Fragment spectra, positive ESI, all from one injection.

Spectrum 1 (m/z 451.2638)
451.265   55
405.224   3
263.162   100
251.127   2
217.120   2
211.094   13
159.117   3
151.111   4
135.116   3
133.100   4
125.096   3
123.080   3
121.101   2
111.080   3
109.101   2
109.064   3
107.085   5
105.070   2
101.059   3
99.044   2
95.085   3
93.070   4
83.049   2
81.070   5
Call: By mass alone: 107.085 C8H11+, 81.070 C6H9+. Formula: undetermined. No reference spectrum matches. Eluted at 320 s.

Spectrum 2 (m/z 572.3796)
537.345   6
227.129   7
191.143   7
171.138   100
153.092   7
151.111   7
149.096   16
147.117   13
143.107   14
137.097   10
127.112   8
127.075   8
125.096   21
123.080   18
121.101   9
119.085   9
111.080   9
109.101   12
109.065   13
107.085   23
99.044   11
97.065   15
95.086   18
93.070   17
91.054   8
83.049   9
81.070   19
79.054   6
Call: Ion C30H54NO9+, likely [M+NH4]+ of C30H50O9; structure open. (p = 0.75). Eluted at 321 s.
Peaks:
191.143 = C13H19O+
171.138 = C10H19O2+
153.092 = C9H13O2+
151.111 = C10H15O+
149.096 = C10H13O+
147.117 = C11H15+
143.107 = C8H15O2+
137.097 = C9H13O+
127.112 = C8H15O+
127.075 = C7H11O2+
125.096 = C8H13O+
123.080 = C8H11O+
121.101 = C9H13+
119.085 = C9H11+
111.080 = C7H11O+
109.101 = C8H13+
109.065 = C7H9O+
107.085 = C8H11+
99.044 = C5H7O2+
97.065 = C6H9O+
95.086 = C7H11+
93.070 = C7H9+
91.054 = C7H7+
83.049 = C5H7O+
81.070 = C6H9+
79.054 = C6H7+

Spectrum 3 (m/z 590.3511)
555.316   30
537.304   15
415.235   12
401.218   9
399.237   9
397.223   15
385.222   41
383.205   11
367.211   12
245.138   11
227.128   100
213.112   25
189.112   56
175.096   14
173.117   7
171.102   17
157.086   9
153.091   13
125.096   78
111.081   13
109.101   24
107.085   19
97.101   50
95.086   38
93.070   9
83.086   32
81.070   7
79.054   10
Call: Losses from the precursor: H2O + NH3 to 555.316. By mass alone: 171.102 C9H15O3+, 157.086 C8H13O3+, 125.096 C8H13O+, 111.081 C7H11O+, 109.101 C8H13+, 107.085 C8H11+, 97.101 C7H13+, 95.086 C7H11+, 93.070 C7H9+, 83.086 C6H11+, 81.070 C6H9+, 79.054 C6H7+. Formula candidates: C29H52NO11+ (100% of fragment height). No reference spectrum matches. Eluted at 322 s.

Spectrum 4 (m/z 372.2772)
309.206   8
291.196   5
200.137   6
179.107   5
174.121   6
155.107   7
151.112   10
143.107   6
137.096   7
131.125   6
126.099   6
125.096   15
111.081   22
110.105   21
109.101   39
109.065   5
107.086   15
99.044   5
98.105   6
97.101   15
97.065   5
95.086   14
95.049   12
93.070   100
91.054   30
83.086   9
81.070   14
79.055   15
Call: By mass alone: 155.107 C9H15O2+, 151.112 C10H15O+, 143.107 C8H15O2+, 137.096 C9H13O+, 125.096 C8H13O+, 111.081 C7H11O+, 109.101 C8H13+, 109.065 C7H9O+, 107.086 C8H11+, 99.044 C5H7O2+, 97.101 C7H13+, 95.086 C7H11+, 95.049 C6H7O+, 93.070 C7H9+, 91.054 C7H7+, 83.086 C6H11+, 81.070 C6H9+, 79.055 C6H7+. Formula: undetermined. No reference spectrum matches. Eluted at 322 s.

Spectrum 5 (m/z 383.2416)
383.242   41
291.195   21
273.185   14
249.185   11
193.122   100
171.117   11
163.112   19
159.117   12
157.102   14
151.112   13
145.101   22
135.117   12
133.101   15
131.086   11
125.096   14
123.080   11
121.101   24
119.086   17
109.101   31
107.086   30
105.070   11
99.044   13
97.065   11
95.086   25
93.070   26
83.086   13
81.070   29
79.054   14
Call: Ion formula probably C21H35O6+. Another ion of the same compound would help confirm this. (p = 0.72). Eluted at 322 s.
Peaks:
383.242 = C21H35O6+ precursor
291.195 = C18H27O3+
273.185 = C18H25O2+
249.185 = C16H25O2+
193.122 = C12H17O2+
171.117 = C13H15+
163.112 = C11H15O+
159.117 = C12H15+
157.102 = C12H13+
151.112 = C10H15O+
145.101 = C11H13+
135.117 = C10H15+
133.101 = C10H13+
131.086 = C10H11+
125.096 = C8H13O+
123.080 = C8H11O+
121.101 = C9H13+
119.086 = C9H11+
109.101 = C8H13+
107.086 = C8H11+
105.070 = C8H9+
99.044 = C5H7O2+
97.065 = C6H9O+
95.086 = C7H11+
93.070 = C7H9+
83.086 = C6H11+
81.070 = C6H9+
79.054 = C6H7+

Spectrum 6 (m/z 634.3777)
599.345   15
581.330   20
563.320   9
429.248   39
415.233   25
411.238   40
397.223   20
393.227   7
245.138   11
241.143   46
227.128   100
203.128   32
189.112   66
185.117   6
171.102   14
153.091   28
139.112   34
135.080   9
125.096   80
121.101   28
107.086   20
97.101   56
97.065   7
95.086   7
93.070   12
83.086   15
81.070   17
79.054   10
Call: Ion formula probably C31H56NO12+. Eluted at 323 s.
Peaks:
599.345 = C31H51O11+
581.330 = C31H49O10+
563.320 = C31H47O9+
429.248 = C22H37O8+
415.233 = C21H35O8+
411.238 = C22H35O7+
397.223 = C21H33O7+
245.138 = C12H21O5+
241.143 = C13H21O4+
227.128 = C12H19O4+
203.128 = C10H19O4+
189.112 = C9H17O4+
185.117 = C10H17O3+
171.102 = C9H15O3+
153.091 = C9H13O2+
139.112 = C9H15O+
135.080 = C9H11O+
125.096 = C8H13O+
121.101 = C9H13+
107.086 = C8H11+
97.101 = C7H13+
97.065 = C6H9O+
95.086 = C7H11+
93.070 = C7H9+
83.086 = C6H11+
81.070 = C6H9+
79.054 = C6H7+

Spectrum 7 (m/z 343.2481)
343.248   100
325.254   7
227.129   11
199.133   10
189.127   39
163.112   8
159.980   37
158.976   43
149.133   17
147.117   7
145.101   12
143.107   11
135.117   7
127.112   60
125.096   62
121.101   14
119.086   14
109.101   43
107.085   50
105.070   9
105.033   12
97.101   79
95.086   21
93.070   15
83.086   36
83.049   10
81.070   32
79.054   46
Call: Ion formula probably C19H35O5+. Eluted at 324 s.
Peaks:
343.248 = C19H35O5+ precursor
227.129 = C12H19O4+
199.133 = C11H19O3+
163.112 = C11H15O+
149.133 = C11H17+
147.117 = C11H15+
145.101 = C11H13+
143.107 = C8H15O2+
135.117 = C10H15+
127.112 = C8H15O+
125.096 = C8H13O+
121.101 = C9H13+
119.086 = C9H11+
109.101 = C8H13+
107.085 = C8H11+
105.070 = C8H9+
105.033 = C7H5O+
97.101 = C7H13+
95.086 = C7H11+
93.070 = C7H9+
83.086 = C6H11+
83.049 = C5H7O+
81.070 = C6H9+
79.054 = C6H7+

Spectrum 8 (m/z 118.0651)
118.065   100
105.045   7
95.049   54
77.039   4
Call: Ion formula probably C8H8N+. Eluted at 325 s.

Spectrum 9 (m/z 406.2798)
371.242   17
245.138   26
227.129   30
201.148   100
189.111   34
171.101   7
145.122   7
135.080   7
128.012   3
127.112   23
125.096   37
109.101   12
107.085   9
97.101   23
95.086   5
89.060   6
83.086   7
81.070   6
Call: Ion formula probably C20H40NO7+. Eluted at 325 s.
Peaks:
371.242 = C20H35O6+
245.138 = C12H21O5+
201.148 = C11H21O3+
189.111 = C9H17O4+
171.101 = C9H15O3+
145.122 = C8H17O2+
135.080 = C9H11O+
127.112 = C8H15O+
125.096 = C8H13O+
109.101 = C8H13+
107.085 = C8H11+
97.101 = C7H13+
95.086 = C7H11+
89.060 = C4H9O2+
83.086 = C6H11+
81.070 = C6H9+

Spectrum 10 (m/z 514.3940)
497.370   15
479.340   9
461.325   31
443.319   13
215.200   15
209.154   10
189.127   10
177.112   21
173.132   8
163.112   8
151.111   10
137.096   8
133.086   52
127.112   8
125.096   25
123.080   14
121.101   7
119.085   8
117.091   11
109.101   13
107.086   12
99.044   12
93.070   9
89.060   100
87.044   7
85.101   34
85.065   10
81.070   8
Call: Ion C25H56NO9+, likely [M+NH4]+ of C25H52O9; structure open. A better scan would help confirm this. (p = 0.77). Eluted at 326 s.
Peaks:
497.370 = C25H53O9+
215.200 = C13H27O2+
209.154 = C13H21O2+
189.127 = C13H17O+
177.112 = C8H17O4+
173.132 = C13H17+
163.112 = C11H15O+
151.111 = C10H15O+
137.096 = C9H13O+
133.086 = C6H13O3+
127.112 = C8H15O+
125.096 = C8H13O+
123.080 = C8H11O+
121.101 = C9H13+
119.085 = C9H11+
117.091 = C6H13O2+
109.101 = C8H13+
107.086 = C8H11+
99.044 = C5H7O2+
93.070 = C7H9+
89.060 = C4H9O2+
87.044 = C4H7O2+
85.101 = C6H13+
85.065 = C5H9O+
81.070 = C6H9+
Ranked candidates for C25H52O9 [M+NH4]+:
CCCCCCCCCOCCOCCOCCOCCOCCOCCOCCOCCO: 45%
other: 55%

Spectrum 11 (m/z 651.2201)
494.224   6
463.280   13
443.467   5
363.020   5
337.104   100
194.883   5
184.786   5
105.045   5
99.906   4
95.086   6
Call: Ion formula probably C36H36NaO10+. (p = 0.51). Eluted at 326 s.
Peaks:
337.104 = C18H18NaO5+
95.086 = C7H11+

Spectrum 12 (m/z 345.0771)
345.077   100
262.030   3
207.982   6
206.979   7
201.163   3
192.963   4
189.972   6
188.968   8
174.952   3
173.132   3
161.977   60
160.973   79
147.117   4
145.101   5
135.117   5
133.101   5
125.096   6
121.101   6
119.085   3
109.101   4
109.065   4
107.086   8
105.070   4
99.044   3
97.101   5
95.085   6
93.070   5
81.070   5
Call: By mass alone: 145.101 C11H13+, 135.117 C10H15+, 133.101 C10H13+, 125.096 C8H13O+, 121.101 C9H13+, 109.101 C8H13+, 107.086 C8H11+, 105.070 C8H9+, 97.101 C7H13+, 95.085 C7H11+, 93.070 C7H9+, 81.070 C6H9+. Formula: undetermined. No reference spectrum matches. Eluted at 327 s.

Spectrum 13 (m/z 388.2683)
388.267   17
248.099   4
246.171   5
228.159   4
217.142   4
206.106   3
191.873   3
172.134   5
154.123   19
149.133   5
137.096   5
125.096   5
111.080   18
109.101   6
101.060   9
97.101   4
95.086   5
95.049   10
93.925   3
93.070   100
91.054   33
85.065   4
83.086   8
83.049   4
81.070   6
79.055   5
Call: Ion formula C20H38NO6+; adduct and structure open. A better scan would help confirm this. (p = 0.90). Eluted at 328 s.
Peaks:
388.267 = C20H38NO6+ precursor
246.171 = C12H24NO4+
217.142 = C11H21O4+
172.134 = C9H18NO2+
154.123 = C9H16NO+
149.133 = C11H17+
137.096 = C9H13O+
125.096 = C8H13O+
111.080 = C7H11O+
109.101 = C8H13+
101.060 = C5H9O2+
97.101 = C7H13+
95.086 = C7H11+
95.049 = C6H7O+
93.070 = C7H9+
91.054 = C7H7+
85.065 = C5H9O+
83.086 = C6H11+
83.049 = C5H7O+
81.070 = C6H9+
79.055 = C6H7+

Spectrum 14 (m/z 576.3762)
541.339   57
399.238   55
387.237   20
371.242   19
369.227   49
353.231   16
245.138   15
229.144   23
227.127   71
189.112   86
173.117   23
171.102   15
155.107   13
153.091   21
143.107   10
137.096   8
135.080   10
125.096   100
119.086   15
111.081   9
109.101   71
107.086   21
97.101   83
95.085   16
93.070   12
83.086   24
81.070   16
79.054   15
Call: Ion formula probably C29H54NO10+. Eluted at 329 s.
Peaks:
541.339 = C29H49O9+
399.238 = C21H35O7+
387.237 = C20H35O7+
371.242 = C20H35O6+
369.227 = C20H33O6+
353.231 = C20H33O5+
245.138 = C12H21O5+
229.144 = C12H21O4+
227.127 = C12H19O4+
189.112 = C9H17O4+
173.117 = C9H17O3+
171.102 = C9H15O3+
155.107 = C9H15O2+
153.091 = C9H13O2+
143.107 = C8H15O2+
137.096 = C9H13O+
135.080 = C9H11O+
125.096 = C8H13O+
119.086 = C9H11+
111.081 = C7H11O+
109.101 = C8H13+
107.086 = C8H11+
97.101 = C7H13+
95.085 = C7H11+
93.070 = C7H9+
83.086 = C6H11+
81.070 = C6H9+
79.054 = C6H7+

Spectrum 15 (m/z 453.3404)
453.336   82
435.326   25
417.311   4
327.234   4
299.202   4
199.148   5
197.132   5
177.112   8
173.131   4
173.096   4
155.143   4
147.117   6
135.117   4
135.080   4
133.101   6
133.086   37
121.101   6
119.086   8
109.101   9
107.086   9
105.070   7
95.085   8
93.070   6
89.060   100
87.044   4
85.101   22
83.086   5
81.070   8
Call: By mass alone: 147.117 C11H15+, 133.101 C10H13+, 133.086 C6H13O3+, 121.101 C9H13+, 119.086 C9H11+, 109.101 C8H13+, 107.086 C8H11+, 105.070 C8H9+, 95.085 C7H11+, 93.070 C7H9+, 89.060 C4H9O2+, 85.101 C6H13+, 83.086 C6H11+, 81.070 C6H9+. Formula candidates: C23H49O8+ (86% of fragment height). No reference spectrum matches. Eluted at 330 s.

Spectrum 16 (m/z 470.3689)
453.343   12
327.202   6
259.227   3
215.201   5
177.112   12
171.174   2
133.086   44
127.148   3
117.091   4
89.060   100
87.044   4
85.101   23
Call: [M+NH4]+ of C23H48O8; best candidate, uncertain: CCCCCCCCCOCCOCCOCCOCCOCCOCCOCCO. (p = 0.62). Eluted at 332 s.
Peaks:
453.343 = C23H49O8+
327.202 = C14H31O8+
215.201 = C13H27O2+
177.112 = C8H17O4+
133.086 = C6H13O3+
89.060 = C4H9O2+
87.044 = C4H7O2+
85.101 = C6H13+
Ranked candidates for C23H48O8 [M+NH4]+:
CCCCCCCCCOCCOCCOCCOCCOCCOCCOCCO: 62%
other: 38%

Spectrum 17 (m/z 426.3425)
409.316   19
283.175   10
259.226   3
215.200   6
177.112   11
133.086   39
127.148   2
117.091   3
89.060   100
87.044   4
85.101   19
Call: [M+NH4]+ of C21H44O7; best candidate, uncertain: CCCCCCCCCOCCOCCOCCOCCOCCOCCO. Likely class: Organooxygen compounds. (p = 0.66). Eluted at 332 s.
Peaks:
409.316 = C21H45O7+
283.175 = C12H27O7+
215.200 = C13H27O2+
177.112 = C8H17O4+
133.086 = C6H13O3+
89.060 = C4H9O2+
85.101 = C6H13+
Ranked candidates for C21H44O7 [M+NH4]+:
CCCCCCCCCOCCOCCOCCOCCOCCOCCO: 66%
other: 34%

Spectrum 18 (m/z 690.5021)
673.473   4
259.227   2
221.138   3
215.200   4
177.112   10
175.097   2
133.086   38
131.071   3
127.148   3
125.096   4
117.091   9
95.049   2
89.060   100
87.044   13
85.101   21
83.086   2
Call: [M+NH4]+ of C33H68O13; best candidate, uncertain: CCCCCCCCCOCCOCCOCCOCCOCCOCCOCCOCCOCCOCCOCCOCCO. Likely class: Organooxygen compounds. (p = 0.51). Eluted at 333 s.
Peaks:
673.473 = C33H69O13+
215.200 = C13H27O2+
177.112 = C8H17O4+
133.086 = C6H13O3+
117.091 = C6H13O2+
89.060 = C4H9O2+
87.044 = C4H7O2+
85.101 = C6H13+
Ranked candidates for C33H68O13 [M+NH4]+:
CCCCCCCCCOCCOCCOCCOCCOCCOCCOCCOCCOCCOCCOCCOCCO: 51%
other: 49%

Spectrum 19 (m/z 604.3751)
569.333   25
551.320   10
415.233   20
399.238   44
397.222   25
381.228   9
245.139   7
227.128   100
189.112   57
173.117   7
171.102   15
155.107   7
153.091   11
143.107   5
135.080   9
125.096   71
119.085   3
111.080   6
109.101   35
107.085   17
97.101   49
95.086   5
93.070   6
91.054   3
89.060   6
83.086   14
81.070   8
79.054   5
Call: By mass alone: 171.102 C9H15O3+, 155.107 C9H15O2+, 135.080 C9H11O+, 125.096 C8H13O+, 111.080 C7H11O+, 109.101 C8H13+, 107.085 C8H11+, 97.101 C7H13+, 93.070 C7H9+, 89.060 C4H9O2+, 83.086 C6H11+, 81.070 C6H9+, 79.054 C6H7+. Formula: undetermined. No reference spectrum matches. Eluted at 333 s.

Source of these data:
Study organism: Homo sapiens
Mass spectrometer: Q Exactive
Extract: ethanol
Material: surface swab
Setting: house
Project: Homechem LCMS data
Tags: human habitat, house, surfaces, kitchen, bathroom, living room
